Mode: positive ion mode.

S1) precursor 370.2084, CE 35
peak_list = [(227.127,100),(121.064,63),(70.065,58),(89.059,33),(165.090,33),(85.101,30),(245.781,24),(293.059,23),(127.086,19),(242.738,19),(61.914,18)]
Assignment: No confident formula. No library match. The spectrum may be mixed. Retention 550 s.

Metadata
Organism: Homo sapiens
Mass spectrometer: Obitrap ID-X Tribrid
Material: tibial bone
Decomposition stage: Fresh
Time: 2-10 days (fresh, pre-placement)
Method: HILIC, positive ESI, metabolomics
Clinical group: deceased body donor
Study: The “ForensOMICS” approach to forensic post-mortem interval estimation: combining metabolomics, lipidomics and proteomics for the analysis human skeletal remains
